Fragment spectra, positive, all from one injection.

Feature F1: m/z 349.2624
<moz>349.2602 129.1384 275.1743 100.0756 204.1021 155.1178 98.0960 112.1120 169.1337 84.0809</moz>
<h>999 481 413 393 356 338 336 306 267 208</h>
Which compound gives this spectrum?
By mass alone: 129.1384 C7H17N2+, 112.1120 C7H14N+, 100.0756 C5H10NO+, 98.0960 C6H12N+, 84.0809 C5H10N+. RT = 3.7 min

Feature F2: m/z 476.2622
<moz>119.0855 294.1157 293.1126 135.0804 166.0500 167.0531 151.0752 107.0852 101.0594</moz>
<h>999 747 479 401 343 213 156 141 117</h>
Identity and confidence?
Ion formula probably C24H39NNaO7+. This ion alone may not settle the call. Estimated probability 0.75. RT = 3.8 min.
Assigned peaks: m/z 166.0500 C8H8NO3+ | m/z 151.0752 C9H11O2+ | m/z 135.0804 C9H11O+ | m/z 119.0855 C9H11+ | m/z 107.0852 C8H11+ | m/z 101.0594 C5H9O2+

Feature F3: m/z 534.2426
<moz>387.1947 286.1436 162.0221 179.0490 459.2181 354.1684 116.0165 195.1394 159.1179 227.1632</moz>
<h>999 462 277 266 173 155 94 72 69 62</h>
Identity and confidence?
Formula candidates: C30H36N3O4S+, score 0.32. RT = 3.4 min

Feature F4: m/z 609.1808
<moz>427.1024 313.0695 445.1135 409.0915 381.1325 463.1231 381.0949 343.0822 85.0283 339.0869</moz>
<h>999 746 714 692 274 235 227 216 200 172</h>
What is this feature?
[M+H]+ of C28H32O15; a weak lead is COc1cc2oc(-c3ccc(O)c(O)c3)cc(=O)c2c(O)c1C1OC(CO)C(O)C(O)C1OC1OC(C)C(O)C(O)C1O or something close to it. Class: Flavonoids. Estimated probability 0.51. RT = 3.2 min.
Assigned peaks: m/z 463.1231 C22H23O11+ loss of C6H10O4 | m/z 445.1135 C22H21O10+ loss of C6H12O5 | m/z 427.1024 C22H19O9+ loss of C6H14O6 | m/z 381.1325 C22H21O6+ | m/z 343.0822 C18H15O7+ | m/z 339.0869 C19H15O6+ | m/z 313.0695 C17H13O6+ | m/z 85.0283 C4H5O2+

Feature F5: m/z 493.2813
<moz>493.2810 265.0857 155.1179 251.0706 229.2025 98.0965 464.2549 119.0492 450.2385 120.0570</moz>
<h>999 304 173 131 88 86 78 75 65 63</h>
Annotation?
[M+H]+ of C28H36N4O4; a weak lead is O=C1C2c3cc(ccc3OC2c2ccc(O)cc2)C2CC(O)=NCCCN1CCCCNCCCN2 or something close to it. Class: 2-arylbenzofuran flavonoids. Estimated probability 0.52. RT = 3.6 min.
Chance of each structure for C28H36N4O4 [M+H]+: O=C1C2c3cc(ccc3OC2c2ccc(O)cc2)C2CC(O)=NCCCN1CCCCNCCCN2, p=0.35 | O=C1CC2NCCCNCCCCN(CCCN1)C(=O)C=Cc1ccc(O)c(c1)Oc1ccc2cc1, p=0.12 | O=C1CC2NCCCNCCCCN(CCCN1)C(=O)C1c3c(cccc32)OC1c1ccc(O)cc1, p=0.11 | O=C1CC2NCCCCNCCCN(CCCN1)C(=O)C1c3cc2ccc3OC1c1ccc(O)cc1, p=0.06 | none of these, p=0.36
Assigned peaks: m/z 493.2810 C28H37N4O4+ precursor | m/z 464.2549 C27H34N3O4+ loss of CH3N | m/z 450.2385 C26H32N3O4+ loss of C2H5N | m/z 265.0857 C17H13O3+ | m/z 251.0706 C16H11O3+ | m/z 229.2025 C11H25N4O+ | m/z 155.1179 C8H15N2O+ | m/z 120.0570 C8H8O+• | m/z 119.0492 C8H7O+ | m/z 98.0965 C6H12N+

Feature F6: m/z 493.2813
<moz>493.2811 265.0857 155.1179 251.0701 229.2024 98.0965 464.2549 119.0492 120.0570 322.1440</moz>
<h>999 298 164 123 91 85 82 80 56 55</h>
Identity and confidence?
[M+H]+ of C28H36N4O4; a weak lead is O=C1C2c3cc(ccc3OC2c2ccc(O)cc2)C2CC(O)=NCCCN1CCCCNCCCN2 or something close to it. Class: 2-arylbenzofuran flavonoids. Estimated probability 0.52. RT = 3.1 min.
Chance of each structure for C28H36N4O4 [M+H]+: O=C1C2c3cc(ccc3OC2c2ccc(O)cc2)C2CC(O)=NCCCN1CCCCNCCCN2, p=0.35 | O=C1CC2NCCCNCCCCN(CCCN1)C(=O)C=Cc1ccc(O)c(c1)Oc1ccc2cc1, p=0.12 | O=C1CC2NCCCNCCCCN(CCCN1)C(=O)C1c3c(cccc32)OC1c1ccc(O)cc1, p=0.11 | O=C1CC2NCCCCNCCCN(CCCN1)C(=O)C1c3cc2ccc3OC1c1ccc(O)cc1, p=0.06 | none of these, p=0.36
Assigned peaks: m/z 493.2811 C28H37N4O4+ precursor | m/z 464.2549 C27H34N3O4+ loss of CH3N | m/z 322.1440 C20H20NO3+ loss of C8H17N3O | m/z 265.0857 C17H13O3+ | m/z 251.0701 C16H11O3+ | m/z 229.2024 C11H25N4O+ | m/z 155.1179 C8H15N2O+ | m/z 120.0570 C8H8O+• | m/z 119.0492 C8H7O+ | m/z 98.0965 C6H12N+

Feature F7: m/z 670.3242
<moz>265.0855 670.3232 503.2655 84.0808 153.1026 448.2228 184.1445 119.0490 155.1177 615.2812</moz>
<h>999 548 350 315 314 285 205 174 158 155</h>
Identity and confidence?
By mass alone: 153.1026 C8H13N2O+, 84.0808 C5H10N+. RT = 3.5 min

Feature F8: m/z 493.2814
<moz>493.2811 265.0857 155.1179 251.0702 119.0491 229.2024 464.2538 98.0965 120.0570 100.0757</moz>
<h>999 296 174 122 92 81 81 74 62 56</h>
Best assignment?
[M+H]+ of C28H36N4O4; a weak lead is O=C1C2c3cc(ccc3OC2c2ccc(O)cc2)C2CC(O)=NCCCN1CCCCNCCCN2 or something close to it. Class: 2-arylbenzofuran flavonoids. Estimated probability 0.52. RT = 3.2 min.
Chance of each structure for C28H36N4O4 [M+H]+: O=C1C2c3cc(ccc3OC2c2ccc(O)cc2)C2CC(O)=NCCCN1CCCCNCCCN2, p=0.35 | O=C1CC2NCCCNCCCCN(CCCN1)C(=O)C=Cc1ccc(O)c(c1)Oc1ccc2cc1, p=0.12 | O=C1CC2NCCCNCCCCN(CCCN1)C(=O)C1c3c(cccc32)OC1c1ccc(O)cc1, p=0.11 | O=C1CC2NCCCCNCCCN(CCCN1)C(=O)C1c3cc2ccc3OC1c1ccc(O)cc1, p=0.06 | none of these, p=0.36
Assigned peaks: m/z 493.2811 C28H37N4O4+ precursor | m/z 464.2538 C27H34N3O4+ loss of CH3N | m/z 265.0857 C17H13O3+ | m/z 251.0702 C16H11O3+ | m/z 229.2024 C11H25N4O+ | m/z 155.1179 C8H15N2O+ | m/z 120.0570 C8H8O+• | m/z 119.0491 C8H7O+ | m/z 100.0757 C5H10NO+ | m/z 98.0965 C6H12N+

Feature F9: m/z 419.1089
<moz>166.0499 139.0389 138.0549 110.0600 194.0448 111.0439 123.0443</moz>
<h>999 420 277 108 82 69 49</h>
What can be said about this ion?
Formula candidates: C19H19N2O9+, score 0.85. Top candidate: [M+H]+ of C19H18N2O9. Under C19H19N2O9+: peaks explained: 194.0448 C9H8NO4+, 166.0499 C8H8NO3+, 139.0389 C7H7O3+, 138.0549 C7H8NO2+, 123.0443 C7H7O2+, 111.0439 C6H7O2+, 110.0600 C6H8NO+. RT = 3.1 min

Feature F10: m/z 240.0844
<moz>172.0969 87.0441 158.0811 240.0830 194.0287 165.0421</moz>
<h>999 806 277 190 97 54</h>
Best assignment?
Ion C9H15NNaO5+, likely [M+Na]+ of C9H15NO5; structure open. Class: Carboxylic acids and derivatives. This ion alone may not settle the call. Estimated probability 0.90. RT = 3.6 min.
Assigned peaks: m/z 240.0830 C9H15NNaO5+ precursor | m/z 172.0969 C8H14NO3+ loss of CHNaO2 | m/z 158.0811 C7H12NO3+ loss of C2H3NaO2 | m/z 87.0441 C4H7O2+ loss of C5H8NNaO3

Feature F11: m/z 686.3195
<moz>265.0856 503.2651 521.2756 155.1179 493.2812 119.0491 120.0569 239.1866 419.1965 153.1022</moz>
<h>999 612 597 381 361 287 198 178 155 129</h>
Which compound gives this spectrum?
By mass alone: 155.1179 C8H15N2O+, 153.1022 C8H13N2O+. Formula candidates: C38H48N5O3S2+, score 0.18. RT = 3.2 min

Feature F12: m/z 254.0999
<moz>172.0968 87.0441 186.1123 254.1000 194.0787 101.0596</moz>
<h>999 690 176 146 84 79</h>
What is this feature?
Tentatively 2-[acetyl(2-acetyloxyethyl)amino]ethyl acetate, CC(=O)OCCN(CCOC(C)=O)C(C)=O (C10H17NO5, [M+Na]+). Class: Carboxylic acids and derivatives. Estimated probability 0.65. RT = 3.7 min.
Chance of each structure for C10H17NO5 [M+Na]+: 2-[acetyl(2-acetyloxyethyl)amino]ethyl acetate, CC(=O)OCCN(CCOC(C)=O)C(C)=O, p=0.65 | none of these, p=0.35
Assigned peaks: m/z 254.1000 C10H17NNaO5+ precursor | m/z 194.0787 C8H13NNaO3+ loss of C2H4O2 | m/z 186.1123 C9H16NO3+ loss of CHNaO2 | m/z 172.0968 C8H14NO3+ loss of C2H3NaO2 | m/z 101.0596 C5H9O2+ loss of C5H8NNaO3 | m/z 87.0441 C4H7O2+ loss of C6H10NNaO3

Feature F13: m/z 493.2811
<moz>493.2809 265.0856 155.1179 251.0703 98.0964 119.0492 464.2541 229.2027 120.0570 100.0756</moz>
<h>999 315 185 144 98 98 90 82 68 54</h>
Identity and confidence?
[M+H]+ of C28H36N4O4; a weak lead is O=C1C2c3cc(ccc3OC2c2ccc(O)cc2)C2CC(O)=NCCCN1CCCCNCCCN2 or something close to it. Class: 2-arylbenzofuran flavonoids. Estimated probability 0.52. RT = 3.5 min.
Chance of each structure for C28H36N4O4 [M+H]+: O=C1C2c3cc(ccc3OC2c2ccc(O)cc2)C2CC(O)=NCCCN1CCCCNCCCN2, p=0.35 | O=C1CC2NCCCNCCCCN(CCCN1)C(=O)C=Cc1ccc(O)c(c1)Oc1ccc2cc1, p=0.12 | O=C1CC2NCCCNCCCCN(CCCN1)C(=O)C1c3c(cccc32)OC1c1ccc(O)cc1, p=0.11 | O=C1CC2NCCCCNCCCN(CCCN1)C(=O)C1c3cc2ccc3OC1c1ccc(O)cc1, p=0.06 | none of these, p=0.36
Assigned peaks: m/z 493.2809 C28H37N4O4+ precursor | m/z 464.2541 C27H34N3O4+ loss of CH3N | m/z 265.0856 C17H13O3+ | m/z 251.0703 C16H11O3+ | m/z 229.2027 C11H25N4O+ | m/z 155.1179 C8H15N2O+ | m/z 120.0570 C8H8O+• | m/z 119.0492 C8H7O+ | m/z 100.0756 C5H10NO+ | m/z 98.0964 C6H12N+

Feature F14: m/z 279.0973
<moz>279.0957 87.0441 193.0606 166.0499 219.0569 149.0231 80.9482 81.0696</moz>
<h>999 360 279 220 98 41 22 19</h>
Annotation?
Formula candidates: C13H15N2O5+, score 0.88. Top candidate: [M+H]+ of C13H14N2O5. Under C13H15N2O5+: fragment formulas: 193.0606 C9H9N2O3+, 166.0499 C8H8NO3+, 149.0231 C8H5O3+, 87.0441 C4H7O2+, 81.0696 C6H9+. RT = 3.1 min

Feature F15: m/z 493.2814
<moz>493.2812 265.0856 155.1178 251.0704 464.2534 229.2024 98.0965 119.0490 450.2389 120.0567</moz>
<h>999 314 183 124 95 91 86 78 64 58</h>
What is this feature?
[M+H]+ of C28H36N4O4; a weak lead is O=C1C2c3cc(ccc3OC2c2ccc(O)cc2)C2CC(O)=NCCCN1CCCCNCCCN2 or something close to it. Class: 2-arylbenzofuran flavonoids. Estimated probability 0.52. RT = 3.7 min.
Chance of each structure for C28H36N4O4 [M+H]+: O=C1C2c3cc(ccc3OC2c2ccc(O)cc2)C2CC(O)=NCCCN1CCCCNCCCN2, p=0.35 | O=C1CC2NCCCNCCCCN(CCCN1)C(=O)C=Cc1ccc(O)c(c1)Oc1ccc2cc1, p=0.12 | O=C1CC2NCCCNCCCCN(CCCN1)C(=O)C1c3c(cccc32)OC1c1ccc(O)cc1, p=0.11 | O=C1CC2NCCCCNCCCN(CCCN1)C(=O)C1c3cc2ccc3OC1c1ccc(O)cc1, p=0.06 | none of these, p=0.36
Assigned peaks: m/z 493.2812 C28H37N4O4+ precursor | m/z 464.2534 C27H34N3O4+ loss of CH3N | m/z 450.2389 C26H32N3O4+ loss of C2H5N | m/z 265.0856 C17H13O3+ | m/z 251.0704 C16H11O3+ | m/z 229.2024 C11H25N4O+ | m/z 155.1178 C8H15N2O+ | m/z 120.0567 C8H8O+• | m/z 119.0490 C8H7O+ | m/z 98.0965 C6H12N+

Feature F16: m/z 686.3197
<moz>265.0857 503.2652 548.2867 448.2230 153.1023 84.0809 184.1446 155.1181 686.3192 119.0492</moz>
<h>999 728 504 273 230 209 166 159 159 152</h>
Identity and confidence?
By mass alone: 155.1181 C8H15N2O+, 153.1023 C8H13N2O+, 84.0809 C5H10N+. RT = 3.3 min

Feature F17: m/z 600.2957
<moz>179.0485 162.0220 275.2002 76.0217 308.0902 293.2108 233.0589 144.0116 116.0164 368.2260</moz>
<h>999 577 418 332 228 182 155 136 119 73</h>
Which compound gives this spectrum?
Ion formula probably C28H46N3O9S+. Class: Carboxylic acids and derivatives. Estimated probability 0.86. RT = 3.7 min.
Assigned peaks: m/z 368.2260 C20H34NO3S+ | m/z 308.0902 C10H18N3O6S+ | m/z 293.2108 C18H29O3+ | m/z 275.2002 C18H27O2+ | m/z 162.0220 C5H8NO3S+ | m/z 144.0116 C5H6NO2S+ | m/z 116.0164 C4H6NOS+ | m/z 76.0217 C2H6NS+

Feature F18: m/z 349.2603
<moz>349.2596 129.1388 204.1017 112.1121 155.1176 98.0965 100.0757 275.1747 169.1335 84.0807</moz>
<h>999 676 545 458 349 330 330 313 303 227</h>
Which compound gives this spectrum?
Ion formula probably C19H33N4O2+. Estimated probability 0.61. RT = 3.1 min.
Chance of each structure for C19H32N4O2 [M+H]+: 8-(4-hydroxyphenyl)-1,5,9,13-tetrazacycloheptadecan-6-one, OC1=NCCCNCCCCNCCCNC(c2ccc(O)cc2)C1 (in silico), p=0.09 | 8-(3-hydroxyphenyl)-1,5,9,13-tetrazacycloheptadecan-6-one, O=C1CC(c2cccc(O)c2)NCCCNCCCCNCCCN1, p=0.04 | NCCCNCCCCNCCCNC(=O)C=Cc1ccc(O)cc1 (in silico), p=0.03 | none of these, p=0.84
Assigned peaks: m/z 349.2596 C19H33N4O2+ precursor | m/z 275.1747 C16H23N2O2+ loss of C3H10N2 | m/z 204.1017 C12H14NO2+ loss of C7H19N3 | m/z 169.1335 C9H17N2O+ loss of C10H16N2O | m/z 155.1176 C8H15N2O+ loss of C11H18N2O | m/z 129.1388 C7H17N2+ | m/z 112.1121 C7H14N+ | m/z 100.0757 C5H10NO+ | m/z 98.0965 C6H12N+ | m/z 84.0807 C5H10N+

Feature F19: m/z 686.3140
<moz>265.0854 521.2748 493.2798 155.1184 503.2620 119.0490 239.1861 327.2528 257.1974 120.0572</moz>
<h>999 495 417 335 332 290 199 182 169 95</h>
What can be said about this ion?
By mass alone: 155.1184 C8H15N2O+. RT = 3.4 min

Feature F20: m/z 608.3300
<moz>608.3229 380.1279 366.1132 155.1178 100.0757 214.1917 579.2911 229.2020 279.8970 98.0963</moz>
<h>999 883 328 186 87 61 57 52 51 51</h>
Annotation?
By mass alone: 155.1178 C8H15N2O+, 100.0757 C5H10NO+, 98.0963 C6H12N+. RT = 3.3 min

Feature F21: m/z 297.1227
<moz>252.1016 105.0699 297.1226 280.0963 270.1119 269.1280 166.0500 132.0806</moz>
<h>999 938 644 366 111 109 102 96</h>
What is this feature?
Ion formula probably C17H17N2O3+. Estimated probability 0.66. RT = 3.5 min.
Assigned peaks: m/z 297.1226 C17H17N2O3+ precursor | m/z 280.0963 C17H14NO3+ loss of NH3 | m/z 270.1119 C16H16NO3+ loss of HCN | m/z 269.1280 C16H17N2O2+ loss of CO | m/z 252.1016 C16H14NO2+ loss of CH3NO | m/z 166.0500 C8H8NO3+ loss of C9H9N | m/z 132.0806 C9H10N+ loss of C8H7NO3 | m/z 105.0699 C8H9+ loss of C9H8N2O3

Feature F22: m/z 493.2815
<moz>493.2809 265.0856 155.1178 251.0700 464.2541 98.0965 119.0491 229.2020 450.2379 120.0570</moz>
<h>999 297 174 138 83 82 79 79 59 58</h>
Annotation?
[M+H]+ of C28H36N4O4; a weak lead is O=C1C2c3cc(ccc3OC2c2ccc(O)cc2)C2CC(O)=NCCCN1CCCCNCCCN2 or something close to it. Class: 2-arylbenzofuran flavonoids. Estimated probability 0.52. RT = 3.4 min.
Chance of each structure for C28H36N4O4 [M+H]+: O=C1C2c3cc(ccc3OC2c2ccc(O)cc2)C2CC(O)=NCCCN1CCCCNCCCN2, p=0.35 | O=C1CC2NCCCNCCCCN(CCCN1)C(=O)C=Cc1ccc(O)c(c1)Oc1ccc2cc1, p=0.12 | O=C1CC2NCCCNCCCCN(CCCN1)C(=O)C1c3c(cccc32)OC1c1ccc(O)cc1, p=0.11 | O=C1CC2NCCCCNCCCN(CCCN1)C(=O)C1c3cc2ccc3OC1c1ccc(O)cc1, p=0.06 | none of these, p=0.36
Assigned peaks: m/z 493.2809 C28H37N4O4+ precursor | m/z 464.2541 C27H34N3O4+ loss of CH3N | m/z 450.2379 C26H32N3O4+ loss of C2H5N | m/z 265.0856 C17H13O3+ | m/z 251.0700 C16H11O3+ | m/z 229.2020 C11H25N4O+ | m/z 155.1178 C8H15N2O+ | m/z 120.0570 C8H8O+• | m/z 119.0491 C8H7O+ | m/z 98.0965 C6H12N+

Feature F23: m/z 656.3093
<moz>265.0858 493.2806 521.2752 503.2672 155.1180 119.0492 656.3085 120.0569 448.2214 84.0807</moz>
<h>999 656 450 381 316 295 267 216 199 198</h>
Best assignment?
By mass alone: 155.1180 C8H15N2O+, 84.0807 C5H10N+. RT = 3.4 min

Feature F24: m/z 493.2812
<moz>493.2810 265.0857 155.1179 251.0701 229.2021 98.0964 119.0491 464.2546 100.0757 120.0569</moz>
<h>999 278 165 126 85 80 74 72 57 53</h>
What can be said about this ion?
[M+H]+ of C28H36N4O4; a weak lead is O=C1C2c3cc(ccc3OC2c2ccc(O)cc2)C2CC(O)=NCCCN1CCCCNCCCN2 or something close to it. Class: 2-arylbenzofuran flavonoids. Estimated probability 0.52. RT = 3.3 min.
Chance of each structure for C28H36N4O4 [M+H]+: O=C1C2c3cc(ccc3OC2c2ccc(O)cc2)C2CC(O)=NCCCN1CCCCNCCCN2, p=0.35 | O=C1CC2NCCCNCCCCN(CCCN1)C(=O)C=Cc1ccc(O)c(c1)Oc1ccc2cc1, p=0.12 | O=C1CC2NCCCNCCCCN(CCCN1)C(=O)C1c3c(cccc32)OC1c1ccc(O)cc1, p=0.11 | O=C1CC2NCCCCNCCCN(CCCN1)C(=O)C1c3cc2ccc3OC1c1ccc(O)cc1, p=0.06 | none of these, p=0.36
Assigned peaks: m/z 493.2810 C28H37N4O4+ precursor | m/z 464.2546 C27H34N3O4+ loss of CH3N | m/z 265.0857 C17H13O3+ | m/z 251.0701 C16H11O3+ | m/z 229.2021 C11H25N4O+ | m/z 155.1179 C8H15N2O+ | m/z 120.0569 C8H8O+• | m/z 119.0491 C8H7O+ | m/z 100.0757 C5H10NO+ | m/z 98.0964 C6H12N+

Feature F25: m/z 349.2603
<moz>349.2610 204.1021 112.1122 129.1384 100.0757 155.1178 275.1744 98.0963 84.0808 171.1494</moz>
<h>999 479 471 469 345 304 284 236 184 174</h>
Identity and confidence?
Ion formula probably C19H33N4O2+. Estimated probability 0.61. RT = 3.4 min.
Chance of each structure for C19H32N4O2 [M+H]+: 8-(4-hydroxyphenyl)-1,5,9,13-tetrazacycloheptadecan-6-one, OC1=NCCCNCCCCNCCCNC(c2ccc(O)cc2)C1 (in silico), p=0.09 | 8-(3-hydroxyphenyl)-1,5,9,13-tetrazacycloheptadecan-6-one, O=C1CC(c2cccc(O)c2)NCCCNCCCCNCCCN1, p=0.04 | NCCCNCCCCNCCCNC(=O)C=Cc1ccc(O)cc1 (in silico), p=0.03 | none of these, p=0.84
Assigned peaks: m/z 349.2610 C19H33N4O2+ precursor | m/z 275.1744 C16H23N2O2+ loss of C3H10N2 | m/z 204.1021 C12H14NO2+ loss of C7H19N3 | m/z 171.1494 C9H19N2O+ loss of C10H14N2O | m/z 155.1178 C8H15N2O+ loss of C11H18N2O | m/z 129.1384 C7H17N2+ | m/z 112.1122 C7H14N+ | m/z 100.0757 C5H10NO+ | m/z 98.0963 C6H12N+ | m/z 84.0808 C5H10N+

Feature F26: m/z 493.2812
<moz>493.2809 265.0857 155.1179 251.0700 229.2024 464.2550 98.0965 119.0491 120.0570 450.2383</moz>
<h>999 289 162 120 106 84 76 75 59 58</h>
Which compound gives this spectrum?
[M+H]+ of C28H36N4O4; a weak lead is O=C1C2c3cc(ccc3OC2c2ccc(O)cc2)C2CC(O)=NCCCN1CCCCNCCCN2 or something close to it. Class: 2-arylbenzofuran flavonoids. Estimated probability 0.52. RT = 3.8 min.
Chance of each structure for C28H36N4O4 [M+H]+: O=C1C2c3cc(ccc3OC2c2ccc(O)cc2)C2CC(O)=NCCCN1CCCCNCCCN2, p=0.35 | O=C1CC2NCCCNCCCCN(CCCN1)C(=O)C=Cc1ccc(O)c(c1)Oc1ccc2cc1, p=0.12 | O=C1CC2NCCCNCCCCN(CCCN1)C(=O)C1c3c(cccc32)OC1c1ccc(O)cc1, p=0.11 | O=C1CC2NCCCCNCCCN(CCCN1)C(=O)C1c3cc2ccc3OC1c1ccc(O)cc1, p=0.06 | none of these, p=0.36
Assigned peaks: m/z 493.2809 C28H37N4O4+ precursor | m/z 464.2550 C27H34N3O4+ loss of CH3N | m/z 450.2383 C26H32N3O4+ loss of C2H5N | m/z 265.0857 C17H13O3+ | m/z 251.0700 C16H11O3+ | m/z 229.2024 C11H25N4O+ | m/z 155.1179 C8H15N2O+ | m/z 120.0570 C8H8O+• | m/z 119.0491 C8H7O+ | m/z 98.0965 C6H12N+

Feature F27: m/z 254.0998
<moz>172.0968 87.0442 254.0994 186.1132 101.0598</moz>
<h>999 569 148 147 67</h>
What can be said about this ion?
Tentatively 2-[acetyl(2-acetyloxyethyl)amino]ethyl acetate, CC(=O)OCCN(CCOC(C)=O)C(C)=O (C10H17NO5, [M+Na]+). Class: Carboxylic acids and derivatives. Estimated probability 0.65. RT = 3.6 min.
Chance of each structure for C10H17NO5 [M+Na]+: 2-[acetyl(2-acetyloxyethyl)amino]ethyl acetate, CC(=O)OCCN(CCOC(C)=O)C(C)=O, p=0.65 | none of these, p=0.35
Assigned peaks: m/z 254.0994 C10H17NNaO5+ precursor | m/z 186.1132 C9H16NO3+ loss of CHNaO2 | m/z 172.0968 C8H14NO3+ loss of C2H3NaO2 | m/z 101.0598 C5H9O2+ loss of C5H8NNaO3 | m/z 87.0442 C4H7O2+ loss of C6H10NNaO3

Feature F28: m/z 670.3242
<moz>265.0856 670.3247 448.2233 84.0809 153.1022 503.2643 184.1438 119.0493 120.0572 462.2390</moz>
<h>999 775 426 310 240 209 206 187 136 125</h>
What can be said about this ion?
By mass alone: 153.1022 C8H13N2O+, 84.0809 C5H10N+. Formula candidates: C37H44N5O7+, score 0.12. RT = 3.1 min

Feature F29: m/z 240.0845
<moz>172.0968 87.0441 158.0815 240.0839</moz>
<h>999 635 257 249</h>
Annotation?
By mass alone: 172.0968 C8H14NO3+, 158.0815 C7H12NO3+, 87.0441 C4H7O2+. Formula candidates: C9H15NNaO5+, score 0.18. RT = 3.4 min

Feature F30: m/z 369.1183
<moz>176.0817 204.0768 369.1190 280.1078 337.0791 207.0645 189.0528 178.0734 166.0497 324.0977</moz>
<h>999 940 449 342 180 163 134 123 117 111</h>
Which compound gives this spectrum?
Composition C17H21O9+; not identified further. This scan alone may not settle the call. RT = 3.4 min

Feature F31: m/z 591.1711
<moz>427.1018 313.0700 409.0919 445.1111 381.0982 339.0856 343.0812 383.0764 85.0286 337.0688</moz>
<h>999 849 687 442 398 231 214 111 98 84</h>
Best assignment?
Ion C28H31O14+, likely [M+H]+ of C28H30O14; structure open. Class: Flavonoids. Estimated probability 0.90. RT = 3.2 min.
Chance of each structure for C28H30O14 [M+H]+: COc1cc(-c2cc(=O)c3c(O)c(C4OC(C)C(O)C(=O)C4OC4OC(C)C(O)C(O)C4O)c(O)cc3o2)ccc1O (in silico), p=0.12 | none of these, p=0.88
Assigned peaks: m/z 445.1111 C22H21O10+ loss of C6H10O4 | m/z 427.1018 C22H19O9+ loss of C6H12O5 | m/z 409.0919 C22H17O8+ loss of C6H14O6 | m/z 383.0764 C20H15O8+ | m/z 381.0982 C21H17O7+ | m/z 343.0812 C18H15O7+ | m/z 339.0856 C19H15O6+ | m/z 313.0700 C17H13O6+ | m/z 85.0286 C4H5O2+

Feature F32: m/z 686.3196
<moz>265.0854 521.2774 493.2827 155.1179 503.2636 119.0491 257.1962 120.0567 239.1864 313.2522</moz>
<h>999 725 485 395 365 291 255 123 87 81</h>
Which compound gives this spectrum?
By mass alone: 155.1179 C8H15N2O+. Formula candidates: C38H48N5O3S2+, score 0.21. RT = 3.6 min

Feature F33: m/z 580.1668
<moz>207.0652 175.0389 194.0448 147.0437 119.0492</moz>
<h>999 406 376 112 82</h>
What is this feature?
Ion formula probably C26H30NO14+. Class: Cinnamic acids and derivatives. Estimated probability 0.90. RT = 3.3 min.
Assigned peaks: m/z 207.0652 C11H11O4+ | m/z 194.0448 C9H8NO4+ | m/z 175.0389 C10H7O3+ | m/z 147.0437 C9H7O2+ | m/z 119.0492 C8H7O+

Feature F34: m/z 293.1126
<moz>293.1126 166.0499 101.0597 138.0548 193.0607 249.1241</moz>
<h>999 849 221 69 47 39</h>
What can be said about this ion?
Formula candidates: C14H17N2O5+, score 0.80. Top candidate: [M+H]+ of C14H16N2O5. Under C14H17N2O5+: fragments: 249.1241 C13H17N2O3+, 193.0607 C9H9N2O3+, 166.0499 C8H8NO3+, 138.0548 C7H8NO2+, 101.0597 C5H9O2+. RT = 3.7 min

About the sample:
Organism or sample type: Zea mays, Bacillus subtilis
MS platform: Q-Exactive
Preparation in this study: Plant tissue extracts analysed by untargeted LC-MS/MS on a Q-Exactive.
Material: sprout
Time: time point T3
Project: Corn Time Laps II
